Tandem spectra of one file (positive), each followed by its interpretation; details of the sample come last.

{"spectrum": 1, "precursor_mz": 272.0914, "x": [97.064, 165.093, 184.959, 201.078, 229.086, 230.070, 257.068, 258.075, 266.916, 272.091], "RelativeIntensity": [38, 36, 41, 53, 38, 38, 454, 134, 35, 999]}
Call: Ion formula probably C15H14NO4+. Estimated probability 0.62. Observed at 301 s.
Fragment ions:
272.091 C15H14NO4+ precursor
229.086 C14H13O3+ (HNCO lost)
97.064 C6H9O+

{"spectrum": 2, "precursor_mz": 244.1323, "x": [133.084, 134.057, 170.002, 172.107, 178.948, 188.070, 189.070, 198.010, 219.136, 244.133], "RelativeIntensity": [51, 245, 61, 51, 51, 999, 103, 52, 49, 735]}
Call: C15H18NO2+; most likely C15H17NO2 as [M+H]+. No structure assigned. A better scan would help confirm this. Estimated probability 0.86. Observed at 291 s.
Fragment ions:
244.133 C15H18NO2+ precursor
188.070 C11H10NO2+ (C4H8 lost)

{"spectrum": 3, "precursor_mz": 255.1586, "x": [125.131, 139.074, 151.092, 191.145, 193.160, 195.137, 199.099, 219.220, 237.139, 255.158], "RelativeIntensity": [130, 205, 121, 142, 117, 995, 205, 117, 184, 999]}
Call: Ion formula C14H23O4+; adduct and structure open. A better scan would help confirm this. Observed at 291 s.

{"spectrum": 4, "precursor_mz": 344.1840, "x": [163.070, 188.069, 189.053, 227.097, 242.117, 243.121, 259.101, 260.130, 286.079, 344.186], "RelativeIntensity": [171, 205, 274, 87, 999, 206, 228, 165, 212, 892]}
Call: Ion formula probably C20H26NO4+. A better scan would help confirm this. Estimated probability 0.88. Observed at 330 s.
Fragment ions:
344.186 C20H26NO4+ precursor
242.117 C15H16NO2+
189.053 C11H9O3+

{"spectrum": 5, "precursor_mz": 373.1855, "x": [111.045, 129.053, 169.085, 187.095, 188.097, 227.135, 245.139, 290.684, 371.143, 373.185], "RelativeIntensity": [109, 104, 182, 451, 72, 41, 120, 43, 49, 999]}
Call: Ion formula C18H29O8+; adduct and structure open. A better scan would help confirm this. Estimated probability 0.94. Observed at 315 s.
Fragment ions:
373.185 C18H29O8+ precursor
245.139 C12H21O5+
187.095 C9H15O4+
169.085 C9H13O3+
129.053 C6H9O3+
111.045 C6H7O2+

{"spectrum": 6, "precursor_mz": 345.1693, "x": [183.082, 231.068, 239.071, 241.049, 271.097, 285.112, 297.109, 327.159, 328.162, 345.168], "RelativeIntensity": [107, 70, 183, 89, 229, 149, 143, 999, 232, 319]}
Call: C20H25O5+; most likely C20H24O5 as [M+H]+. No structure assigned. Estimated probability 0.80. Observed at 337 s.
Fragment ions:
345.168 C20H25O5+ precursor
327.159 C20H23O4+ (H2O lost)
297.109 C18H17O4+ (C2H8O lost)
285.112 C17H17O4+ (C3H8O lost)
271.097 C16H15O4+ (C4H10O lost)

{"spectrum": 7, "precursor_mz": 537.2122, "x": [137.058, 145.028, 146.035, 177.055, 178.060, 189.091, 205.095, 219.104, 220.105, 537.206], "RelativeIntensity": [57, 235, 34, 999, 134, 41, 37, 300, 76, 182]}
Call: Ion formula probably C30H33O9+. A better scan would help confirm this. Estimated probability 0.82. Observed at 320 s.
Ranked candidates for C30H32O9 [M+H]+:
9-O-Feruloyllariciresinol, COc1cc(C=CC(=O)OCC2C(Cc3ccc(O)c(OC)c3)COC2c2ccc(O)c(OC)c2)ccc1O (0.27)
COc1cc(C=CC(=O)OCC2C(CO)Cc3cc(OC)c(O)cc3C2c2ccc(O)c(OC)c2)ccc1O (0.15)
other (0.58)
Fragment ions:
537.206 C30H33O9+ precursor
189.091 C12H13O2+
177.055 C10H9O3+
145.028 C9H5O2+

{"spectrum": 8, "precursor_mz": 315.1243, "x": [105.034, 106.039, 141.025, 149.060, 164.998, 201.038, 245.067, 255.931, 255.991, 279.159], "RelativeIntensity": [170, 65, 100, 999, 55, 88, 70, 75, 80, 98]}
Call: C18H19O5+; most likely C18H18O5 as [M+H]+. No structure assigned. A better scan would help confirm this. Estimated probability 0.77. Observed at 310 s.
Ranked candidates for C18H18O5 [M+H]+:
Diethylene glycol dibenzoate, O=C(OCCOCCOC(=O)c1ccccc1)c1ccccc1 (0.31)
other (0.69)
Fragment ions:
149.060 C9H9O2+
105.034 C7H5O+

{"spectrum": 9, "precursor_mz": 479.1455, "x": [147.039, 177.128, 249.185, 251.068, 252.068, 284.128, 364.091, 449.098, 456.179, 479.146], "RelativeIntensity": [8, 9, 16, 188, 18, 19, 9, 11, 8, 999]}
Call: Ion formula C28H24NaO6+; adduct and structure open. A better scan would help confirm this. Estimated probability 0.97. Observed at 359 s.
Fragment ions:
479.146 C28H24NaO6+ precursor
449.098 C26H18NaO6+ (C2H6 lost)
177.128 C12H17O+

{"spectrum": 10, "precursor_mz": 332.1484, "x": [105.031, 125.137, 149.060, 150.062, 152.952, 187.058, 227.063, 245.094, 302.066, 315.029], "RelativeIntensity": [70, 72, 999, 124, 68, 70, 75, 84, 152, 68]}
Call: C18H22NO5+; most likely C18H18O5 as [M+NH4]+. No structure assigned. A better scan would help confirm this. Estimated probability 0.71. Observed at 309 s.
Ranked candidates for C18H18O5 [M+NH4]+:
Diethylene glycol dibenzoate, O=C(OCCOCCOC(=O)c1ccccc1)c1ccccc1 (0.32)
other (0.68)
Fragment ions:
187.058 C8H11O5+
149.060 C9H9O2+

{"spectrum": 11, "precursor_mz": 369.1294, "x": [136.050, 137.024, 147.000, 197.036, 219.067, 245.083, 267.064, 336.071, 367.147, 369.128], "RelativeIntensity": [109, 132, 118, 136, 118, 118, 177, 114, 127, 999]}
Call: Ion formula probably C19H22NaO6+. A better scan would help confirm this. Observed at 352 s.

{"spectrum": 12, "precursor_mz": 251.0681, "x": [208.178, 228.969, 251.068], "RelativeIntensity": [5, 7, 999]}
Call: Ion formula probably C14H12NaO3+. Another ion of the same compound would help confirm this. Observed at 323 s.

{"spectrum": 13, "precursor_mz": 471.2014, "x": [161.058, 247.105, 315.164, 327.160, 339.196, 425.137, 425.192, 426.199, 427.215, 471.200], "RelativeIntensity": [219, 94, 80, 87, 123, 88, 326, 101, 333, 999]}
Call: Tentatively Limonin, CC1(C)OC2CC(=O)OCC23C1CC(=O)C1(C)C3CCC2(C)C(c3ccoc3)OC(=O)C3OC321 (C26H30O8, [M+H]+). Likely class: Steroids and steroid derivatives. Estimated probability 0.61. Observed at 292 s.
Ranked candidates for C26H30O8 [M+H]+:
Limonin, CC1(C)OC2CC(=O)OCC23C1CC(=O)C1(C)C3CCC2(C)C(c3ccoc3)OC(=O)C3OC321 (0.61)
CC1(C)OC2CCC(=O)OC23C1CC(=O)C1(C)C3CCC2(C)C(c3ccoc3)OC(=O)C3OC321 (0.08)
CC1(C)OC2CC(=O)OCC23C1CC(=O)C1(C)C3CCC2(C)C(c3ccco3)OC(=O)C3OC321 (0.05)
CC1(O)CC2CC(=O)OCC23C1CC(=O)C1(C)C3CCC2(C)C(c3ccoc3)OC(=O)C3OC321 (0.04)
other (0.22)
Fragment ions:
471.200 C26H31O8+ precursor
427.215 C25H31O6+ (CO2 lost)
425.192 C25H29O6+ (CH2O2 lost)
339.196 C22H27O3+
327.160 C20H23O4+
161.058 C10H9O2+

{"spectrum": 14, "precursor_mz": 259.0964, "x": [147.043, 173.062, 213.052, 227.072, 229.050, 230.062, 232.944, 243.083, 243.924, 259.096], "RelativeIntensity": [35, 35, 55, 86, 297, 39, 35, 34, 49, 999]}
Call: Tentatively Xanthoxyletin, COc1c2c(cc3oc(=O)ccc13)OC(C)(C)C=C2 or a related isomer (C15H14O4, [M+H]+). Estimated probability 0.69. Observed at 385 s.
Ranked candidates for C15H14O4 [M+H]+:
Xanthoxyletin, COc1c2c(cc3oc(=O)ccc13)OC(C)(C)C=C2 (0.34)
4-methoxy-8,8-dimethylpyrano[2,3-f]chromen-2-one, COc1cc(=O)oc2c3c(ccc12)OC(C)(C)C=C3 (0.16)
Alloxanthoxyletin, COc1cc2oc(=O)ccc2c2c1C=CC(C)(C)O2 (0.09)
5-Methoxyseselin, COc1cc2c(c3oc(=O)ccc13)C=CC(C)(C)O2 (0.07)
other (0.34)
Fragment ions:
259.096 C15H15O4+ precursor
229.050 C13H9O4+ (C2H6 lost)
227.072 C14H11O3+ (CH4O lost)
213.052 C13H9O3+ (C2H6O lost)
147.043 C9H7O2+

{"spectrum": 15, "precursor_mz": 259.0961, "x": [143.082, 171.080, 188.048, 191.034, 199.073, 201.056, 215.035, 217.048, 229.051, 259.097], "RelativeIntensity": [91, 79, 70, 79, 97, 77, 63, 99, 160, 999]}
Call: C15H15O4+; most likely C15H14O4 as [M+H]+. No structure assigned. Estimated probability 0.85. Observed at 295 s.
Ranked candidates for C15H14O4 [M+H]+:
Xanthoxyletin, COc1c2c(cc3oc(=O)ccc13)OC(C)(C)C=C2 (0.14)
Luvangetin, COc1c2c(cc3ccc(=O)oc13)C=CC(C)(C)O2 (0.06)
Braylin, COc1cc2ccc(=O)oc2c2c1OC(C)(C)C=C2 (0.04)
5-methoxy-2,2-dimethylpyrano[3,2-h]chromen-9-one, COc1cc2ccc(=O)oc2c2c1C=CC(C)(C)O2 (0.03)
other (0.73)
Fragment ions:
259.097 C15H15O4+ precursor
229.051 C13H9O4+ (C2H6 lost)
217.048 C12H9O4+ (C3H6 lost)
215.035 C12H7O4+ (C3H8 lost)
201.056 C12H9O3+ (C3H6O lost)
191.034 C10H7O4+ (C5H8 lost)
171.080 C12H11O+ (C3H4O3 lost)

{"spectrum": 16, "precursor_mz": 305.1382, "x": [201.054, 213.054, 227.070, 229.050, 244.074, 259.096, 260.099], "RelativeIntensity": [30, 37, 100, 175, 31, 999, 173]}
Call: C17H21O5+; most likely C17H20O5 as [M+H]+. No structure assigned. Estimated probability 0.88. Observed at 311 s.
Fragment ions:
259.096 C15H15O4+ (C2H6O lost)
227.070 C14H11O3+ (C3H10O2 lost)

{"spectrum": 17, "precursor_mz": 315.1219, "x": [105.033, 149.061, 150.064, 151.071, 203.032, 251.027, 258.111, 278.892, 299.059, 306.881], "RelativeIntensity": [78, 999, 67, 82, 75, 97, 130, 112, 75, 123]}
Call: C18H19O5+; most likely C18H18O5 as [M+H]+. No structure assigned. Some main peaks are unassigned, so the spectrum may be mixed. Observed at 390 s.

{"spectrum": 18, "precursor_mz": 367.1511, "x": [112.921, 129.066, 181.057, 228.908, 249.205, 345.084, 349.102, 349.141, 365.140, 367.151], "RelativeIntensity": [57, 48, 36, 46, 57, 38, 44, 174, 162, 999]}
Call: Ion formula probably C20H24NaO5+. A better scan would help confirm this. Observed at 336 s.

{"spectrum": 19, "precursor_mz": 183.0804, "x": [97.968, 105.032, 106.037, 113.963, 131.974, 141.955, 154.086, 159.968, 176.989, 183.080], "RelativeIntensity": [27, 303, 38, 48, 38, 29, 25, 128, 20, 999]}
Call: Ion formula C13H11O+; adduct and structure open. A better scan would help confirm this. Observed at 339 s.

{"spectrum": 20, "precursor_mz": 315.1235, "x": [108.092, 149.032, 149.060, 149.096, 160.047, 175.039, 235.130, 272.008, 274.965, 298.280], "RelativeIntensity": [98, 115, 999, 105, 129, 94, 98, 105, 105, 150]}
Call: Tentatively Diethylene glycol dibenzoate, O=C(OCCOCCOC(=O)c1ccccc1)c1ccccc1 or a related isomer (C18H18O5, [M+H]+). Estimated probability 0.58. Observed at 360 s.
Ranked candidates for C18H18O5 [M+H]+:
Diethylene glycol dibenzoate, O=C(OCCOCCOC(=O)c1ccccc1)c1ccccc1 (0.43)
other (0.57)
Fragment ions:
175.039 C10H7O3+
149.096 C10H13O+
149.060 C9H9O2+

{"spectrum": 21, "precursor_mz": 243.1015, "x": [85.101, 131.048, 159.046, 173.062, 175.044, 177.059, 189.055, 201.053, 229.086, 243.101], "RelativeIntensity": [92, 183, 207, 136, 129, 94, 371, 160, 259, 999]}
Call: Ion formula C15H15O3+; adduct and structure open. Observed at 326 s.

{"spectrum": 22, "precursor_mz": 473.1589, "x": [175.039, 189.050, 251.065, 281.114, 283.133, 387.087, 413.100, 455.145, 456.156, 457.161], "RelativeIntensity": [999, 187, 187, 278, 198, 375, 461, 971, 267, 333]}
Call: Ion formula probably C28H25O7+. Estimated probability 0.56. Observed at 351 s.
Ranked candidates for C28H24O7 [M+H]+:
CC1=CC2c3c(ccc4ccc(=O)oc34)OC(C(O)c3c(O)ccc4ccc(=O)oc34)C2(C)CC1 (0.14)
other (0.86)
Fragment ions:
455.145 C28H23O6+ (H2O lost)
413.100 C25H17O6+ (C3H8O lost)
387.087 C23H15O6+ (C5H10O lost)
283.133 C18H19O3+
281.114 C18H17O3+
175.039 C10H7O3+

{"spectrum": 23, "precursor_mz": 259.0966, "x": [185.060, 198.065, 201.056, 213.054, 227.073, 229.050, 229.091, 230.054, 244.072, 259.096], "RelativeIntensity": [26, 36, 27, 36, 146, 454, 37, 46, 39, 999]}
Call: Tentatively Xanthoxyletin, COc1c2c(cc3oc(=O)ccc13)OC(C)(C)C=C2 or a related isomer (C15H14O4, [M+H]+). Likely class: Coumarins and derivatives. Estimated probability 0.55. Observed at 344 s.
Ranked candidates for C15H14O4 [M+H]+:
Xanthoxyletin, COc1c2c(cc3oc(=O)ccc13)OC(C)(C)C=C2 (0.13)
4-methoxy-8,8-dimethylpyrano[2,3-f]chromen-2-one, COc1cc(=O)oc2c3c(ccc12)OC(C)(C)C=C3 (0.13)
Alloxanthoxyletin, COc1cc2oc(=O)ccc2c2c1C=CC(C)(C)O2 (0.13)
5-Methoxyseselin, COc1cc2c(c3oc(=O)ccc13)C=CC(C)(C)O2 (0.10)
other (0.51)
Fragment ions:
259.096 C15H15O4+ precursor
229.050 C13H9O4+ (C2H6 lost)
213.054 C13H9O3+ (C2H6O lost)
185.060 C12H9O2+ (C3H6O2 lost)

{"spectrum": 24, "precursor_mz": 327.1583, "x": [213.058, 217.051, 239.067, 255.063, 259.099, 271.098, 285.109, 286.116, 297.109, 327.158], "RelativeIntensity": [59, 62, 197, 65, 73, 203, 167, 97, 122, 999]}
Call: Ion formula C20H23O4+; adduct and structure open. A better scan would help confirm this. Observed at 336 s.

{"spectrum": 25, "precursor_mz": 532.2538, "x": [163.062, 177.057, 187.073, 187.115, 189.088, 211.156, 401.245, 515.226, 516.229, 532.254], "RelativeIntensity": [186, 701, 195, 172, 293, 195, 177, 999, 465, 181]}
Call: Ion formula probably C28H38NO9+. A better scan would help confirm this. Estimated probability 0.80. Observed at 320 s.
Fragment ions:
532.254 C28H38NO9+ precursor
515.226 C28H35O9+ (NH3 lost)

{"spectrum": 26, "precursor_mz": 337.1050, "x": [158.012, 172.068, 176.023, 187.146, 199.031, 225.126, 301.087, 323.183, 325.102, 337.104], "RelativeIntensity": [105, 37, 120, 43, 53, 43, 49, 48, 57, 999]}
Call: Ion formula probably C18H18NaO5+. Another ion of the same compound would help confirm this. Observed at 332 s.

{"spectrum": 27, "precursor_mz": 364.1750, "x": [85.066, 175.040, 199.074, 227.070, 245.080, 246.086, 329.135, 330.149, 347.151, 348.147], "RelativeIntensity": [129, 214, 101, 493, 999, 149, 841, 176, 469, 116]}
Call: Tentatively CC(C)CC(=O)OC1C(O)c2c(ccc3ccc(=O)oc23)OC1(C)C or a related isomer (C19H22O6, [M+NH4]+). Estimated probability 0.51. Observed at 354 s.
Ranked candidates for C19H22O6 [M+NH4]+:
CC(C)CC(=O)OC1C(O)c2c(ccc3ccc(=O)oc23)OC1(C)C (0.34)
CC(C)CC(=O)OC1c2c(ccc3ccc(=O)oc23)OC(C)(C)C1O (0.08)
CCC(C)C(=O)OC1C(O)c2c(ccc3ccc(=O)oc23)OC1(C)C (0.06)
CCC(C)C(=O)OC1c2c(ccc3ccc(=O)oc23)OC(C)(C)C1O (0.03)
other (0.49)
Fragment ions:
348.147 C18H22NO6+ (CH4 lost)
347.151 C19H23O6+ (NH3 lost)
329.135 C19H21O5+ (H2O + NH3 lost)
245.080 C14H13O4+
199.074 C13H11O2+
175.040 C10H7O3+
85.066 C5H9O+

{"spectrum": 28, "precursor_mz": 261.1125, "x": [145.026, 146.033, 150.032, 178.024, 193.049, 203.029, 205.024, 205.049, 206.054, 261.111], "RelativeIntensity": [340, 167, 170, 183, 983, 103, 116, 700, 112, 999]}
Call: C15H17O4+; most likely C15H16O4 as [M+H]+. No structure assigned. A better scan would help confirm this. Estimated probability 0.78. Observed at 332 s.
Ranked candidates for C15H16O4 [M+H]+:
5-hydroxy-7-methoxy-6-(3-methylbut-2-enyl)chromen-2-one, COc1cc2oc(=O)ccc2c(O)c1CC=C(C)C (0.16)
other (0.84)
Fragment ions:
261.111 C15H17O4+ precursor
205.049 C11H9O4+ (C4H8 lost)
193.049 C10H9O4+ (C5H8 lost)

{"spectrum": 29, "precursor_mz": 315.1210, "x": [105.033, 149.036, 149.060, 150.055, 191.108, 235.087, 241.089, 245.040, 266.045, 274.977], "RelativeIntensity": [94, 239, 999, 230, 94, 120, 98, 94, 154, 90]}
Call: Tentatively Diethylene glycol dibenzoate, O=C(OCCOCCOC(=O)c1ccccc1)c1ccccc1 (C18H18O5, [M+H]+). A better scan would help confirm this. Estimated probability 0.53. Observed at 330 s.
Ranked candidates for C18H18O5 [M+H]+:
Diethylene glycol dibenzoate, O=C(OCCOCCOC(=O)c1ccccc1)c1ccccc1 (0.53)
other (0.47)
Fragment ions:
191.108 C12H15O2+
149.060 C9H9O2+
105.033 C7H5O+

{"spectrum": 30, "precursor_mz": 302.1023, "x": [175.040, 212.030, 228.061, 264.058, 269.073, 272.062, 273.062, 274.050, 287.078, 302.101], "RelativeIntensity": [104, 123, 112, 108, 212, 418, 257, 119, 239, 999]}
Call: Ion formula probably C16H16NO5+. A better scan would help confirm this. Observed at 301 s.

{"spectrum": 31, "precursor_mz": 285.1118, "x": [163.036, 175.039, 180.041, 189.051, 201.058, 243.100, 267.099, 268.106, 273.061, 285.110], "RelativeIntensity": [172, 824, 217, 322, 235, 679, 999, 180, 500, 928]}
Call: C17H17O4+; most likely C17H16O4 as [M+H]+. No structure assigned. Estimated probability 0.82. Observed at 305 s.
Fragment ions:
285.110 C17H17O4+ precursor
267.099 C17H15O3+ (H2O lost)
243.100 C15H15O3+ (C2H2O lost)
175.039 C10H7O3+

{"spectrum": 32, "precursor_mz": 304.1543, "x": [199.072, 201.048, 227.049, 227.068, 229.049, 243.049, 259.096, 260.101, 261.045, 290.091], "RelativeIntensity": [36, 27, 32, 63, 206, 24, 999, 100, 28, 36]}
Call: Ion formula probably C17H22NO4+. Estimated probability 0.73. Observed at 346 s.
Fragment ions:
259.096 C15H15O4+ (C2H7N lost)
227.068 C14H11O3+ (C3H11NO lost)

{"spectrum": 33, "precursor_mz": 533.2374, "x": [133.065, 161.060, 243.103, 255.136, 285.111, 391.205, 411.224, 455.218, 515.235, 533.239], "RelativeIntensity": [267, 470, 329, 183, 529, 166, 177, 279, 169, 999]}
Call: Ion formula probably C28H37O10+. A better scan would help confirm this. Estimated probability 0.82. Observed at 302 s.
Ranked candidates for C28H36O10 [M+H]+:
Nomilinic acid, CC(=O)OC(CC(=O)O)C1(C)C(C(C)(C)O)CC(=O)C2(C)C1CCC1(C)C(c3ccoc3)OC(=O)C3OC312 (0.27)
CC(=O)OC1CC(=O)OC(C)(C)C2CC(=O)C3(C)C(CCC(C)(C(O)c4ccoc4)C34OC4C(=O)O)C12C (0.04)
other (0.69)
Fragment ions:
533.239 C28H37O10+ precursor
285.111 C17H17O4+
255.136 C17H19O2+
243.103 C15H15O3+
161.060 C10H9O2+
133.065 C9H9O+

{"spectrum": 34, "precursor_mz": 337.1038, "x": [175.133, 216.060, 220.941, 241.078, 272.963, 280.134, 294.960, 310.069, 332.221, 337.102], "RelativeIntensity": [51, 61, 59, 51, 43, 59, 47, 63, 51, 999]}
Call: Ion formula C18H18NaO5+; adduct and structure open. Another ion of the same compound would help confirm this. Observed at 384 s.

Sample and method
Species: Citrus sinensis
Instrument: maXis 4G
Preparation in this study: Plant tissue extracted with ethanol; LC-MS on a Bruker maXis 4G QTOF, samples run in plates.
Sample: health: Sick; hlb disease rating: 3; strain: Ruby Red; material: Roots; genotype: rootstock: 897 (Cleo x Flying Dragon Trifoliate)
Project: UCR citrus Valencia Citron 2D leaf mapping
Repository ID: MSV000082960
